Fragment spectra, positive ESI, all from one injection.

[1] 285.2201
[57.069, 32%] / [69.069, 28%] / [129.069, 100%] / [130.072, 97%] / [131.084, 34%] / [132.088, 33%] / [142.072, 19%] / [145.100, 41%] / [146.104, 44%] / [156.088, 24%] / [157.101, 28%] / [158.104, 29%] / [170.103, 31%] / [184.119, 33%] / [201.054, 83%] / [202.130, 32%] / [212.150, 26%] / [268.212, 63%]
Composition C20H29O+; not identified further. This scan alone may not settle the call. Some main peaks are unassigned, so the spectrum may be mixed. RT = 12.9 min

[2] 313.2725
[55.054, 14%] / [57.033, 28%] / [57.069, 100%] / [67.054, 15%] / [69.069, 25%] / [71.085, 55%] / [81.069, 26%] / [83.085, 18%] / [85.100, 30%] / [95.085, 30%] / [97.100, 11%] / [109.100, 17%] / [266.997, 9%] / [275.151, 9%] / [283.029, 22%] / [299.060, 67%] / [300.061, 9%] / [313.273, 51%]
Tentatively the lipid MG 16:0 (C19H38O4, [M+H-H2O]+). (p = 0.62). RT = 12.9 min.
Peak assignments: 313.273 C19H37O3+ precursor; 109.100 C8H13+; 97.100 C7H13+; 95.085 C7H11+; 85.100 C6H13+; 83.085 C6H11+; 81.069 C6H9+; 71.085 C5H11+; 69.069 C5H9+; 67.054 C5H7+; 57.069 C4H9+; 57.033 C3H5O+; 55.054 C4H7+

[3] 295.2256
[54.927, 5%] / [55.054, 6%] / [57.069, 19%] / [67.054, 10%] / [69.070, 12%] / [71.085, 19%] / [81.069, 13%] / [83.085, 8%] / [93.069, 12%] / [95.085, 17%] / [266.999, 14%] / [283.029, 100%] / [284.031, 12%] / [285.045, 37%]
Ion formula probably C18H31O3+. Some main peaks are unassigned, so the spectrum may be mixed. RT = 12.9 min

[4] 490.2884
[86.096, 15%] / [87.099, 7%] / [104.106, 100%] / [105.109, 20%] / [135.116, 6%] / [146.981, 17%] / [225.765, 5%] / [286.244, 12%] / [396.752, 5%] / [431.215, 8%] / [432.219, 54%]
Tentatively the lipid LPC 14:0 (C22H46NO7P, [M+Na]+). (p = 0.65). RT = 12.9 min.
Peak assignments: 431.215 C19H37NaO7P+ loss of C3H9N; 146.981 C2H5NaO4P+; 135.116 C10H15+; 104.106 C5H14NO+; 86.096 C5H12N+

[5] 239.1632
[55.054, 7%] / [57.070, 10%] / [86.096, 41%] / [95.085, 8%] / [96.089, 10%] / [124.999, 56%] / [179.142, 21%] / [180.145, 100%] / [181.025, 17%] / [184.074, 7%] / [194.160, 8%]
Losses from the precursor: C2H4O2 to 179.142. Fragments with one fitting formula: 86.096 C5H12N+, 57.070 C4H9+, 55.054 C4H7+. No formula scored well. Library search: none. RT = 12.9 min

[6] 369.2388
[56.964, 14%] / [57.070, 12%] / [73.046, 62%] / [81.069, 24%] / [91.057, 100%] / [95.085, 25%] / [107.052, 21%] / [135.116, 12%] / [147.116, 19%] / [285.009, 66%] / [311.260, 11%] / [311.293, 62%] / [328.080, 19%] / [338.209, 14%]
Probably not a sample metabolite as such: calcium adduct ion, CaC16H38N2O3Na+. (p = 0.88). RT = 12.9 min

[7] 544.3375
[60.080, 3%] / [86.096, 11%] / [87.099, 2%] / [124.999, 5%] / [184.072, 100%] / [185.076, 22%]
Tentatively the lipid LPC 20:4 (C28H50NO7P, [M+H]+). (p = 0.53). RT = 13.0 min.
Peak assignments: 184.072 C5H15NO4P+; 124.999 C2H6O4P+; 86.096 C5H12N+

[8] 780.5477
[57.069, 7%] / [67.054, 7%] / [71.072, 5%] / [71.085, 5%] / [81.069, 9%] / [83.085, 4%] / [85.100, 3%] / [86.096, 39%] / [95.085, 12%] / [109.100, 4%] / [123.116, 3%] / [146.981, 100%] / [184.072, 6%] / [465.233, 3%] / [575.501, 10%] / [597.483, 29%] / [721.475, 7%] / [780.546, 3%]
Ion C42H80NNaO8P+, likely [M+Na]+ of C42H80NO8P; structure open. (p = 0.90). RT = 13.0 min.
Peak assignments: 780.546 C42H80NNaO8P+ precursor; 721.475 C39H71NaO8P+ loss of C3H9N; 597.483 C39H65O4+ loss of C3H15NNaO4P; 146.981 C2H5NaO4P+; 109.100 C8H13+; 95.085 C7H11+; 86.096 C5H12N+; 81.069 C6H9+; 71.085 C5H11+; 67.054 C5H7+; 57.069 C4H9+

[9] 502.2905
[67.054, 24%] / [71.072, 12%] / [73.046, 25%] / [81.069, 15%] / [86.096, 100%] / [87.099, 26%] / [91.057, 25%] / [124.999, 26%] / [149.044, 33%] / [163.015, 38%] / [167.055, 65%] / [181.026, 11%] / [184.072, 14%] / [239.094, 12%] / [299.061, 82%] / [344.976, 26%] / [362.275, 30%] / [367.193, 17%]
Ion formula probably C23H46NNaO7P+. This scan alone may not settle the call. RT = 13.0 min

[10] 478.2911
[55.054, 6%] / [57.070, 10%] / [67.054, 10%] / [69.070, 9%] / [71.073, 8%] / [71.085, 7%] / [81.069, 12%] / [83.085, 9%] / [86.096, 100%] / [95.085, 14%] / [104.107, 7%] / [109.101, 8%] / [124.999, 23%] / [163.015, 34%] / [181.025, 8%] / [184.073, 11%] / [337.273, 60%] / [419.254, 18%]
Ion formula probably C23H45NO7P+. Likely class: Glycerophospholipids. (p = 0.77). RT = 13.0 min.
Peak assignments: 184.073 C5H15NO4P+; 181.025 C5H10O5P+; 163.015 C5H8O4P+; 124.999 C2H6O4P+; 109.101 C8H13+; 104.107 C5H14NO+; 95.085 C7H11+; 86.096 C5H12N+; 83.085 C6H11+; 81.069 C6H9+; 71.085 C5H11+; 69.070 C5H9+; 67.054 C5H7+; 57.070 C4H9+; 55.054 C4H7+

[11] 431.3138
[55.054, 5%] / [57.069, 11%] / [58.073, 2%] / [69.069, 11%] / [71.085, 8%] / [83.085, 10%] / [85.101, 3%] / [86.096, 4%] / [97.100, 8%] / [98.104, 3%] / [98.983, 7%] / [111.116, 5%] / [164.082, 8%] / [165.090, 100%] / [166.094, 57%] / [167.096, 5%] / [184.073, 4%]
Fragments with one fitting formula: 165.090 C10H13O2+, 111.116 C8H15+, 97.100 C7H13+, 83.085 C6H11+, 71.085 C5H11+, 69.069 C5H9+, 57.069 C4H9+, 55.054 C4H7+. No formula scored well. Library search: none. RT = 13.0 min

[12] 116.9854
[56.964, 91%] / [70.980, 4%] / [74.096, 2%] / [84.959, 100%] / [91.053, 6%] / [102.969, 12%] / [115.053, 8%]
Likely inorganic or metal-containing ion. (p = 0.80). RT = 13.1 min

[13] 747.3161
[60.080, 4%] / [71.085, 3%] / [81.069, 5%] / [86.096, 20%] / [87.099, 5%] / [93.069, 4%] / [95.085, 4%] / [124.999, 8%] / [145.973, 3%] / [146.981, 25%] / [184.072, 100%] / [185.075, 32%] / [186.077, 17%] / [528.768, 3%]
Fragments with one fitting formula: 86.096 C5H12N+, 81.069 C6H9+. No formula scored well. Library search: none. RT = 13.2 min

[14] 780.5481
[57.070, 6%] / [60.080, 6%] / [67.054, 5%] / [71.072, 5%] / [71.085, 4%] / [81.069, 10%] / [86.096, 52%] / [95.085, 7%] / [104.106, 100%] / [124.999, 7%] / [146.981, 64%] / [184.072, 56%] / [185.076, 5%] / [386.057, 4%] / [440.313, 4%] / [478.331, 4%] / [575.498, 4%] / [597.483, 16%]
Tentatively the lipid PC 36:5 (C44H78NO8P, [M+H]+). (p = 0.65). RT = 13.2 min.
Peak assignments: 597.483 C39H65O4+ loss of C5H14NO4P; 575.498 C37H67O4+; 184.072 C5H15NO4P+; 124.999 C2H6O4P+; 104.106 C5H14NO+; 95.085 C7H11+; 86.096 C5H12N+; 81.069 C6H9+; 67.054 C5H7+; 60.080 C3H10N+; 57.070 C4H9+

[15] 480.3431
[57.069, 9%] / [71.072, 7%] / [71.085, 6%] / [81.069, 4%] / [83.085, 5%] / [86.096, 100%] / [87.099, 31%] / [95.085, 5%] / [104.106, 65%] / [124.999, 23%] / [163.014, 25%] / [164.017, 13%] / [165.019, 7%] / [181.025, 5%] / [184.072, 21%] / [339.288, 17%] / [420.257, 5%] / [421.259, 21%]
Fragments with one fitting formula: 104.106 C5H14NO+, 86.096 C5H12N+, 83.085 C6H11+, 71.085 C5H11+, 57.069 C4H9+. No formula scored well. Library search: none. RT = 13.2 min

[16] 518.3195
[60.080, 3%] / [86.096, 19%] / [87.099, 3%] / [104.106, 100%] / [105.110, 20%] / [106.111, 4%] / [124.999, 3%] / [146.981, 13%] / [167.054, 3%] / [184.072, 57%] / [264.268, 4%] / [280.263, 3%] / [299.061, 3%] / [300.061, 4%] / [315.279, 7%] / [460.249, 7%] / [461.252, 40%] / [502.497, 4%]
Probably LPC 16:0, C24H50NO7P, as [M+Na]+. (p = 0.85). RT = 13.2 min.
Peak assignments: 146.981 C2H5NaO4P+; 104.106 C5H14NO+; 86.096 C5H12N+

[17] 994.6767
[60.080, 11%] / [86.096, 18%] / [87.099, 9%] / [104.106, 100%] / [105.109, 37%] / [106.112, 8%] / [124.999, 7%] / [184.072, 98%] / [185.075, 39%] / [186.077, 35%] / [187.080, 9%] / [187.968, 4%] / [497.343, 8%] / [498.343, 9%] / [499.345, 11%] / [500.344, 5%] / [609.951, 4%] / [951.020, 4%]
Fragments with one fitting formula: 104.106 C5H14NO+, 86.096 C5H12N+, 60.080 C3H10N+. No formula scored well. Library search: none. RT = 13.2 min

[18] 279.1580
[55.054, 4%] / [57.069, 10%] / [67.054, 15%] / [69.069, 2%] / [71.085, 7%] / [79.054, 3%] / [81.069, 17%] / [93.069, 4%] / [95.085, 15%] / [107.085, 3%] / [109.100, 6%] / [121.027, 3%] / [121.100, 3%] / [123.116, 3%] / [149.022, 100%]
Ion C16H23O4+, likely [M+H]+ of C16H22O4; structure open. Likely class: Benzene and substituted derivatives. (p = 1.00). RT = 13.2 min.
Peak assignments: 149.022 C8H5O3+ loss of C8H18O; 109.100 C8H13+ loss of C8H10O4; 95.085 C7H11+ loss of C9H12O4; 93.069 C7H9+ loss of C9H14O4; 81.069 C6H9+ loss of C10H14O4; 71.085 C5H11+; 67.054 C5H7+; 57.069 C4H9+
Ranked candidates for C16H22O4 [M+H]+: Dibutyl phthalate, CCCCOC(=O)c1ccccc1C(=O)OCCCC: 0.30; Diisobutyl phthalate, CC(C)COC(=O)c1ccccc1C(=O)OCC(C)C: 0.06; something else: 0.64

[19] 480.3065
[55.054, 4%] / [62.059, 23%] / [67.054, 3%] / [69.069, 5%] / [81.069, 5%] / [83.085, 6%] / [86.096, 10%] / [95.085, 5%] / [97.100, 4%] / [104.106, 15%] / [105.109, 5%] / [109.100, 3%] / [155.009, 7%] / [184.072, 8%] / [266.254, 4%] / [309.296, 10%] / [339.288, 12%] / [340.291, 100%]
Composition C23H47NO7P+; not identified further. RT = 13.3 min

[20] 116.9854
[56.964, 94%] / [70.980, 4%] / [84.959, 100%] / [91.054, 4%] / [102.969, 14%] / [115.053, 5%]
Likely inorganic or metal-containing ion. (p = 0.80). RT = 13.3 min

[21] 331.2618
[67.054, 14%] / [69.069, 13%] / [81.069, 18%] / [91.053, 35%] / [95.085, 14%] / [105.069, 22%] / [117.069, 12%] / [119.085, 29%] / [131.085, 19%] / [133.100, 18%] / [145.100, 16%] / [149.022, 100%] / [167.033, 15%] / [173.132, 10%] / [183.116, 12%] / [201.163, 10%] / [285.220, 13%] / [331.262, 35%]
Composition C22H35O2+; not identified further. (p = 0.99). RT = 13.3 min.
Peak assignments: 331.262 C22H35O2+ precursor; 285.220 C20H29O+ loss of C2H6O; 201.163 C15H21+ loss of C7H14O2; 173.132 C13H17+ loss of C9H18O2; 145.100 C11H13+ loss of C11H22O2; 133.100 C10H13+ loss of C12H22O2; 131.085 C10H11+; 119.085 C9H11+; 117.069 C9H9+; 105.069 C8H9+; 95.085 C7H11+; 91.053 C7H7+; 81.069 C6H9+; 69.069 C5H9+; 67.054 C5H7+

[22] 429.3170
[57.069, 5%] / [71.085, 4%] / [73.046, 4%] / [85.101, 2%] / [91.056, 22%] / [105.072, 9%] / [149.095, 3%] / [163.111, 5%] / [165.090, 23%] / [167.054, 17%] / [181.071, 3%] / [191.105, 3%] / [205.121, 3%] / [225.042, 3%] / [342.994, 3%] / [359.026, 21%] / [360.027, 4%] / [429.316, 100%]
Likely siloxane background ion. (p = 0.95). RT = 13.3 min

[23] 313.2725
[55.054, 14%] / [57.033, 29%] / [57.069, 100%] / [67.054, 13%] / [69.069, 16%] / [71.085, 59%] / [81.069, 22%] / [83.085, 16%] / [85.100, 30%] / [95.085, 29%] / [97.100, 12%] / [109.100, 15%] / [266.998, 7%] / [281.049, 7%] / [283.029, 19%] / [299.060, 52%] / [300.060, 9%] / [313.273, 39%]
Tentatively the lipid MG 16:0 (C19H38O4, [M+H-H2O]+). (p = 0.62). RT = 13.3 min.
Peak assignments: 313.273 C19H37O3+ precursor; 109.100 C8H13+; 97.100 C7H13+; 95.085 C7H11+; 85.100 C6H13+; 83.085 C6H11+; 81.069 C6H9+; 71.085 C5H11+; 69.069 C5H9+; 67.054 C5H7+; 57.069 C4H9+; 57.033 C3H5O+; 55.054 C4H7+

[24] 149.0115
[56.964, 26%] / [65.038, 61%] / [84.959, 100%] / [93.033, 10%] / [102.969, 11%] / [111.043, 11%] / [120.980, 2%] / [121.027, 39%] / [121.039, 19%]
Probably not a sample metabolite as such: calcium adduct ion, CaC3H9O4+. This scan alone may not settle the call. (p = 0.94). RT = 13.3 min

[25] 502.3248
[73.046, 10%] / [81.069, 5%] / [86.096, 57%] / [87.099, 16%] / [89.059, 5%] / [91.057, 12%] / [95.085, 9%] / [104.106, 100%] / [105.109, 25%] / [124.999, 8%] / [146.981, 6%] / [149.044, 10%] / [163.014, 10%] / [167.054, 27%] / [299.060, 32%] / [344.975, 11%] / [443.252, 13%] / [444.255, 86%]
Ion C24H50NNaO6P+, likely [M+Na]+ of C24H50NO6P; structure open. RT = 13.4 min

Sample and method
Sample origin: Homo sapiens
Instrument: Orbitrap Fusion Lumos
This injection: extract: cold ethanol protein precipitation; group: suite 3 material A; method: C18 HSS T3, positive mode; material: plasma (NIST RM 8231 suite)
Study: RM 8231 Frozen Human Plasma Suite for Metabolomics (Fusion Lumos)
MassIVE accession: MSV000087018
